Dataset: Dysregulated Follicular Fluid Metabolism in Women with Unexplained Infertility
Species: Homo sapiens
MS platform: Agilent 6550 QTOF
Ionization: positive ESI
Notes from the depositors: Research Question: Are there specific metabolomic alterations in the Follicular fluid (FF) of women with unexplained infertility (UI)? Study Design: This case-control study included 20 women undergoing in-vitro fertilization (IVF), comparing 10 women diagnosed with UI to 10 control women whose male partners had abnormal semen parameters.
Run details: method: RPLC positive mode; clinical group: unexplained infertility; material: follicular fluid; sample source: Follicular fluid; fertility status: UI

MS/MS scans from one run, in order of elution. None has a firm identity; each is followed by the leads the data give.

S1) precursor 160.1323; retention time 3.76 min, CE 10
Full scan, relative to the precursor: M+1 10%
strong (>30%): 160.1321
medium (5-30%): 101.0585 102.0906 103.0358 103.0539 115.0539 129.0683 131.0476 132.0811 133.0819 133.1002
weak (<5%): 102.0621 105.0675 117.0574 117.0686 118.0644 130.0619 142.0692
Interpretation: Ion formula probably C8H18NO2+. May be an in-source fragment.

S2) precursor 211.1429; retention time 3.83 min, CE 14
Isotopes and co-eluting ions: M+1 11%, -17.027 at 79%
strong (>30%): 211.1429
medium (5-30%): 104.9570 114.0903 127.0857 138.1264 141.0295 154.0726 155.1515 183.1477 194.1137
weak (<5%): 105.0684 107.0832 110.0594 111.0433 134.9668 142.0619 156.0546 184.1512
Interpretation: [M+H]+ of C11H18N2O2; a weak lead is Cyclo(proline-leucine), CC(C)CC1NC(=O)C2CCCN2C1=O or something close to it. Class: Carboxylic acids and derivatives. Estimated probability 0.58.
Structure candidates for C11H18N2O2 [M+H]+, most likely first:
0.58 Cyclo(proline-leucine), CC(C)CC1NC(=O)C2CCCN2C1=O
0.42 something else
Peaks:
105.0684 = C8H9+
110.0594 = C6H8NO+
111.0433 = C6H7O2+
114.0903 = C6H12NO+
127.0857 = C6H11N2O+
138.1264 = C9H16N+
154.0726 = C7H10N2O2+•
183.1477 = C10H19N2O+
211.1429 = C11H19N2O2+ (precursor)

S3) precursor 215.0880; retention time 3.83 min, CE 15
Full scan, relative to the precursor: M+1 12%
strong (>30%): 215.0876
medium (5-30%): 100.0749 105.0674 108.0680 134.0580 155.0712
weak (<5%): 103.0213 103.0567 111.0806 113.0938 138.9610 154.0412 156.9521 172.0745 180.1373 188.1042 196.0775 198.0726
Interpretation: No formula scored well. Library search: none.

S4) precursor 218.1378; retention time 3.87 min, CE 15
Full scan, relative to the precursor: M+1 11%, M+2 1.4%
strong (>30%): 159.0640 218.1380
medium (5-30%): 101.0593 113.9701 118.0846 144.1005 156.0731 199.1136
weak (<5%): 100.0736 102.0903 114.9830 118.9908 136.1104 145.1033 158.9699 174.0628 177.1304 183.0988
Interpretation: Ion formula probably C10H20NO4+. Estimated probability 0.86.
Structure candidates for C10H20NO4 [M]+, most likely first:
0.17 aclatonium, CC(=O)OC(C)C(=O)OCC[N+](C)(C)C
0.83 something else
Peaks:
101.0593 = C5H9O2+
102.0903 = C5H12NO+
118.0846 = C5H12NO2+
136.1104 = C9H14N+
144.1005 = C7H14NO2+
159.0640 = C7H11O4+
218.1380 = C10H20NO4+ (precursor)

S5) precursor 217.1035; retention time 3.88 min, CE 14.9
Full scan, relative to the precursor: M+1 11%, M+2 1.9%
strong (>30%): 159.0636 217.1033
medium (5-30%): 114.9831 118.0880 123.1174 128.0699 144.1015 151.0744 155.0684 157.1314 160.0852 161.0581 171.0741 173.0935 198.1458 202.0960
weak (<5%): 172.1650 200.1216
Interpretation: Low-mass fragments fit 144.1015 C7H14NO2+. No formula scored well. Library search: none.

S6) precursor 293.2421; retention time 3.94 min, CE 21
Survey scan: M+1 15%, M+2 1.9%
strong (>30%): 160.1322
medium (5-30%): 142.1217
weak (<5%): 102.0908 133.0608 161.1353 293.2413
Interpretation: [M+H]+ of C14H32N2O4; best candidate, uncertain: Edetol, CC(O)CN(CCN(CC(C)O)CC(C)O)CC(C)O. Class: Organonitrogen compounds. Estimated probability 0.53.
Structure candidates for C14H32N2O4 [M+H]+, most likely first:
0.53 Edetol, CC(O)CN(CCN(CC(C)O)CC(C)O)CC(C)O
0.47 something else
Peaks:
142.1217 = C8H16NO+
160.1322 = C8H18NO2+
293.2413 = C14H33N2O4+ (precursor)

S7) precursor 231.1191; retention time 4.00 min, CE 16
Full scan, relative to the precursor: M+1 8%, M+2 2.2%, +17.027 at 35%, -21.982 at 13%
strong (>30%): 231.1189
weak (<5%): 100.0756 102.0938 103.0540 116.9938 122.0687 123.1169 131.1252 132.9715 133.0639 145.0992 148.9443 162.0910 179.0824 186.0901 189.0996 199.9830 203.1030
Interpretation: Ion formula probably C9H20NaO5+. Another ion of the same compound would help confirm this.

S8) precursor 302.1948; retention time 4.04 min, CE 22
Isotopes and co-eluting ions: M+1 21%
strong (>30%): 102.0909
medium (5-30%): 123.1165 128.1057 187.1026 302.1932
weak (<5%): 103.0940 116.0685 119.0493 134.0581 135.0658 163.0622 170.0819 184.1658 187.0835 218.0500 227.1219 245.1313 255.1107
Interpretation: [M+H]+ of C15H27NO5; a weak lead is CC1(C)CC(OC(=O)CCC(=O)O)CC(C)(C)N1CCO or something close to it. Estimated probability 0.51.
Structure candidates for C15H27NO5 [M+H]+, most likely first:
0.43 CC1(C)CC(OC(=O)CCC(=O)O)CC(C)(C)N1CCO
0.10 CCON1C(C)(C)CC(OC(=O)CCC(=O)O)CC1(C)C
0.05 CC(O)N1C(C)(C)CC(OC(=O)CCC(=O)O)CC1(C)C
0.42 something else
Peaks:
102.0909 = C5H12NO+
123.1165 = C9H15+
128.1057 = C7H14NO+
302.1932 = C15H28NO5+ (precursor)

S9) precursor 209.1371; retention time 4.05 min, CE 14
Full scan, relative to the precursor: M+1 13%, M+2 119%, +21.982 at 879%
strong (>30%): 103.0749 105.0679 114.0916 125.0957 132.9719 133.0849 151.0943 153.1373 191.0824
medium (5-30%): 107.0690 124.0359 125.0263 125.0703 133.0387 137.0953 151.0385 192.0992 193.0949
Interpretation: Low-mass fragments fit 153.1373 C9H17N2+, 133.0849 C6H13O3+, 125.0703 C6H9N2O+, 107.0690 C4H11O3+, 103.0749 C5H11O2+. No formula scored well. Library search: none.

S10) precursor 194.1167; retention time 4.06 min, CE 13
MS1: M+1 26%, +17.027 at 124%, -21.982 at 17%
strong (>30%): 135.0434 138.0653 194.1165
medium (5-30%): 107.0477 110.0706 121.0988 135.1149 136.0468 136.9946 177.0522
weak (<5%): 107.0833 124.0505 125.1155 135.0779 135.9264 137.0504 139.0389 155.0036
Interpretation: Ion formula C11H16NO2+; adduct and structure open. A better scan would help confirm this. Estimated probability 0.95.
Peaks:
107.0477 = C7H7O+
135.0434 = C8H7O2+
194.1165 = C11H16NO2+ (precursor)

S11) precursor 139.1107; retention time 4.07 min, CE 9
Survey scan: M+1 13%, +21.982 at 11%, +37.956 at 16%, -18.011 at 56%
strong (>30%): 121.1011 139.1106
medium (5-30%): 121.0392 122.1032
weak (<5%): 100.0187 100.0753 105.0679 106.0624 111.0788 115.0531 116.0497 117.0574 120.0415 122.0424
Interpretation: Ion formula probably C9H15O+. Estimated probability 0.61.
Peaks:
121.1011 = C9H13+
139.1106 = C9H15O+ (precursor)

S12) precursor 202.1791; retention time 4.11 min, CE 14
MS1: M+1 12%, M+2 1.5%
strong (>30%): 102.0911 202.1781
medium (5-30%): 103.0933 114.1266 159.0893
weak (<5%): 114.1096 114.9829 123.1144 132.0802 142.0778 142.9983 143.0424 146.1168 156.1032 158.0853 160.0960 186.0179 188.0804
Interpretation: [M+H]+ of C11H23NO2; a weak lead is 4-Hydroxy-1-(2-hydroxyethyl)-2,2,6,6-tetramethylpiperidine, CC1(C)CC(O)CC(C)(C)N1CCO or something close to it. Estimated probability 0.58.
Structure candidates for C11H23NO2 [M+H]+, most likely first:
0.43 4-Hydroxy-1-(2-hydroxyethyl)-2,2,6,6-tetramethylpiperidine, CC1(C)CC(O)CC(C)(C)N1CCO
0.57 something else
Peaks:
102.0911 = C5H12NO+
114.1266 = C7H16N+
146.1168 = C7H16NO2+
202.1781 = C11H24NO2+ (precursor)

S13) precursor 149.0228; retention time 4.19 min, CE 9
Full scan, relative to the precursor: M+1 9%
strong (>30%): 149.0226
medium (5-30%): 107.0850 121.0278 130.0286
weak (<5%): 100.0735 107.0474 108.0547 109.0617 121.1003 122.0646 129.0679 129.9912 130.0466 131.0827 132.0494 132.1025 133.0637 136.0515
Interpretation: Ion formula probably C8H5O3+.

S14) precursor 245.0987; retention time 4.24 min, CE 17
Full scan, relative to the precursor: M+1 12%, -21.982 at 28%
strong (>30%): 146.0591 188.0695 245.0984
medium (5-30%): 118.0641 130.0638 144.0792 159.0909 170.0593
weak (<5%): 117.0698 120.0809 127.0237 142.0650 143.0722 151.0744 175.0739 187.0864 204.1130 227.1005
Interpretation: Low-mass fragments fit 118.0641 C8H8N+. No formula scored well. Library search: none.

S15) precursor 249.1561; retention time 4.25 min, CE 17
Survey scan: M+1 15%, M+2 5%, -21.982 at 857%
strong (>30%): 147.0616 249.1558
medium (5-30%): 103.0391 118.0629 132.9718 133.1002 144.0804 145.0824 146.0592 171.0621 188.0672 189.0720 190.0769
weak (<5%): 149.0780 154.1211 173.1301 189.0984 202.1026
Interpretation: Ion formula C12H22N2NaO2+; adduct and structure open. Another ion of the same compound would help confirm this.

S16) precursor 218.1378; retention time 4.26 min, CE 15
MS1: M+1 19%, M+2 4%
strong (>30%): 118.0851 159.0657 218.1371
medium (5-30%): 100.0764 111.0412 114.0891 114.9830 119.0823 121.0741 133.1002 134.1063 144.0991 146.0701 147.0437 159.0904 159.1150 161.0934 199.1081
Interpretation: Ion formula probably C10H20NO4+. A better scan would help confirm this.

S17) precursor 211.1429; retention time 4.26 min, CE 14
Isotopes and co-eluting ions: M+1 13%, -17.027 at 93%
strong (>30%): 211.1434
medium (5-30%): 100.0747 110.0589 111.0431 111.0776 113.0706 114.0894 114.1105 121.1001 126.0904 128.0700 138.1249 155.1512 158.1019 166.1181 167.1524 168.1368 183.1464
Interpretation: Ion formula C11H19N2O2+; adduct and structure open.

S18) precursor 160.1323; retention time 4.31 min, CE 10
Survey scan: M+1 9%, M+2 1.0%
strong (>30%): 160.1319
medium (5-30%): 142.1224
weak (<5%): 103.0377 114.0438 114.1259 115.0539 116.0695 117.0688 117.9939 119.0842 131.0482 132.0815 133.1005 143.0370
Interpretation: Ion formula C8H18NO2+; adduct and structure open.

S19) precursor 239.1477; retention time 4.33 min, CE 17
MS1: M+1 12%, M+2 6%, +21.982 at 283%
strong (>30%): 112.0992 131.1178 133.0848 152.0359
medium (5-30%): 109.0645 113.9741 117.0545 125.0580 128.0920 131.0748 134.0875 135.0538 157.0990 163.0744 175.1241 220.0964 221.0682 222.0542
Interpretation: Low-mass fragments fit 109.0645 C7H9O+. No formula scored well. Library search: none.

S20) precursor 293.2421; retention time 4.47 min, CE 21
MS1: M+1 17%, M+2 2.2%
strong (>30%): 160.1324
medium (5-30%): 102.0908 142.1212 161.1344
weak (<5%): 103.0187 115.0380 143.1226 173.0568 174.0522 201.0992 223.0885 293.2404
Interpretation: [M+H]+ of C14H32N2O4; best candidate, uncertain: Edetol, CC(O)CN(CCN(CC(C)O)CC(C)O)CC(C)O. Class: Organonitrogen compounds. Estimated probability 0.53.
Structure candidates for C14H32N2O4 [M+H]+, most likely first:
0.53 Edetol, CC(O)CN(CCN(CC(C)O)CC(C)O)CC(C)O
0.47 something else
Peaks:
102.0908 = C5H12NO+
142.1212 = C8H16NO+
160.1324 = C8H18NO2+
293.2404 = C14H33N2O4+ (precursor)

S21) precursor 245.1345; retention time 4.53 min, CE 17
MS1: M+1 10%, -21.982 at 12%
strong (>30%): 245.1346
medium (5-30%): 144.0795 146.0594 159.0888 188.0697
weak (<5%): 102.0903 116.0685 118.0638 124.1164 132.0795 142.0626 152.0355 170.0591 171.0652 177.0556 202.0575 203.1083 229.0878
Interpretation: Low-mass fragments fit 132.0795 C9H10N+, 118.0638 C8H8N+. No formula scored well. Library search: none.

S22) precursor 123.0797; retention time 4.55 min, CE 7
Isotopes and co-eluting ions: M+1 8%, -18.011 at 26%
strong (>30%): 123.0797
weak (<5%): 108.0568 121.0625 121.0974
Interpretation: Ion formula probably C8H11O+. A better scan would help confirm this.

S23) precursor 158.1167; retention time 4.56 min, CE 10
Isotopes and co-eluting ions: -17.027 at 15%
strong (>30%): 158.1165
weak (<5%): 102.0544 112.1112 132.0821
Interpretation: C8H16NO2+; most likely C8H15NO2 as [M+H]+. No structure assigned. Estimated probability 0.82.
Structure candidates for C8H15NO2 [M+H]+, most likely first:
0.08 2-methylpropyl 3-iminobutanoate, CC(=N)CC(=O)OCC(C)C
0.04 2-(2,2-dimethylpropylideneamino)propanoic acid, CC(N=CC(C)(C)C)C(=O)O
0.88 something else
Peaks:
102.0544 = C4H8NO2+
112.1112 = C7H14N+
158.1165 = C8H16NO2+ (precursor)

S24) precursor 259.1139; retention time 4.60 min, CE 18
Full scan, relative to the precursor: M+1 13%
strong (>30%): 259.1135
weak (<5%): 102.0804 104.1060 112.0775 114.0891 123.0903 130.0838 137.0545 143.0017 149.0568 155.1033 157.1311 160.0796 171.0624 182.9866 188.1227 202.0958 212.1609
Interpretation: Low-mass fragments fit 123.0903 C7H11N2+, 104.1060 C5H14NO+. Tentative formulas, best first: C8H15N6O4+, score 0.11. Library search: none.

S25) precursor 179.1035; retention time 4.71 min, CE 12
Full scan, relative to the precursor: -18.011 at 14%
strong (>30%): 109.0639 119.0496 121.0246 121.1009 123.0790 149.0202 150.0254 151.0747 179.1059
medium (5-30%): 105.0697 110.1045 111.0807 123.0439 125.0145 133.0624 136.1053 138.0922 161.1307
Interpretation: Losses from the precursor: C2H6O to 133.0624. Low-mass fragments fit 109.0639 C7H9O+, 105.0697 C8H9+. No formula scored well. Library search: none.
